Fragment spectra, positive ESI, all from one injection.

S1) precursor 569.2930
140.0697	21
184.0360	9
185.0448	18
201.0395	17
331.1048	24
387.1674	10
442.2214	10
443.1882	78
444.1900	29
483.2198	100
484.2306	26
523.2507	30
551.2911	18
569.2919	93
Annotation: Ion C27H46NaO11+, likely [M+Na]+ of C27H46O11; structure open. This scan alone may not settle the call. tR 263 s.
Peak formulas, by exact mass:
569.2919 C27H46NaO11+ precursor
523.2507 C25H40NaO10+ loss of C2H6O
443.1882 C19H32NaO10+
387.1674 C18H27O9+
201.0395 C8H9O6+
185.0448 C8H9O5+

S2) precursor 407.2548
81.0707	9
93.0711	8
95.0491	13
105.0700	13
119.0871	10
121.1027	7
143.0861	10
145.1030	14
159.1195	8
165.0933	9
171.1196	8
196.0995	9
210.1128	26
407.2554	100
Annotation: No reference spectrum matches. No formula scored well. Small ions: 143.0861 C11H11+, 105.0700 C8H9+, 81.0707 C6H9+. tR 262 s.

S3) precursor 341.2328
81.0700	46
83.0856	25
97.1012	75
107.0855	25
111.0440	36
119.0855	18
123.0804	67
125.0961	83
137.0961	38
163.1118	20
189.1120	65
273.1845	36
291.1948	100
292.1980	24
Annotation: A weak lead: FA 18:3;O3 methyl ester, C19H32O5, [M+H]+. tR 263 s.
Peak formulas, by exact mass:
291.1948 C18H27O3+ loss of CH6O2
273.1845 C18H25O2+ loss of CH8O3
189.1120 C9H17O4+
163.1118 C11H15O+
137.0961 C9H13O+
125.0961 C8H13O+
123.0804 C8H11O+
119.0855 C9H11+
111.0440 C6H7O2+
107.0855 C8H11+
97.1012 C7H13+
83.0856 C6H11+
81.0700 C6H9+

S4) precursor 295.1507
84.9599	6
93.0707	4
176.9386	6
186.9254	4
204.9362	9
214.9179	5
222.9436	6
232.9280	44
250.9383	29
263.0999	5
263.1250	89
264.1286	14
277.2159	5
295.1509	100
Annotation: Ion C14H24NaO5+, likely [M+Na]+ of C14H24O5; structure open. tR 260 s.

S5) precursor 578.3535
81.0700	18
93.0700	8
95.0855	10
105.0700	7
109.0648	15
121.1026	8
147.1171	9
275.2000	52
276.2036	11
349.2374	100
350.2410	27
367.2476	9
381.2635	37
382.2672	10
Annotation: Ion C28H52NO11+, likely [M+NH4]+ of C28H48O11; structure open. tR 261 s.

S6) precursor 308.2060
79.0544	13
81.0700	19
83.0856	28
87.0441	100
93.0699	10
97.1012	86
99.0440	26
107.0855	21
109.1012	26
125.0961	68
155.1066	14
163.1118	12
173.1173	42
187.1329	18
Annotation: Tentative composition C14H30NO6+. This ion alone may not settle the call. tR 260 s.
Peak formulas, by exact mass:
187.1329 C10H19O3+
173.1173 C9H17O3+
163.1118 C11H15O+
155.1066 C9H15O2+
125.0961 C8H13O+
109.1012 C8H13+
107.0855 C8H11+
99.0440 C5H7O2+
97.1012 C7H13+
93.0699 C7H9+
87.0441 C4H7O2+
83.0856 C6H11+
81.0700 C6H9+
79.0544 C6H7+

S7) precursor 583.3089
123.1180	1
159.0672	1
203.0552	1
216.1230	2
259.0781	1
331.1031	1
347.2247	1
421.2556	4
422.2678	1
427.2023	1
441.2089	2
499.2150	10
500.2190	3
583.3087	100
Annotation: Ion C28H48NaO11+, likely [M+Na]+ of C28H48O11; structure open. This ion alone may not settle the call. tR 261 s.
Peak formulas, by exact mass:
583.3087 C28H48NaO11+ precursor
499.2150 C22H36NaO11+ loss of C6H12
441.2089 C20H34NaO9+
421.2556 C22H38NaO6+
331.1031 C14H19O9+
259.0781 C9H16NaO7+
203.0552 C8H11O6+

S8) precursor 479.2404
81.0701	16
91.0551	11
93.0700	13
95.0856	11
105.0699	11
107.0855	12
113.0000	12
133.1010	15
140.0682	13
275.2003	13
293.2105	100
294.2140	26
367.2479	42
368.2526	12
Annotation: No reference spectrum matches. No formula scored well. Small ions: 133.1010 C10H13+, 107.0855 C8H11+, 105.0699 C8H9+, 95.0856 C7H11+, 93.0700 C7H9+, 91.0551 C7H7+, 81.0701 C6H9+. tR 262 s.

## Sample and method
Sample origin: Zea mays
Mass spectrometer: Q-Exactive
Study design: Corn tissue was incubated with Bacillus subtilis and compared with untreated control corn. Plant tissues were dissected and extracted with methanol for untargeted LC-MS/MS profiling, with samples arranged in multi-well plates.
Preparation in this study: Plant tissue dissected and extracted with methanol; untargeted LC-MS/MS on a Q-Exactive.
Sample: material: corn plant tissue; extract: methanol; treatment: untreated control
Dataset: Corn-Bacillus Interaction V
MassIVE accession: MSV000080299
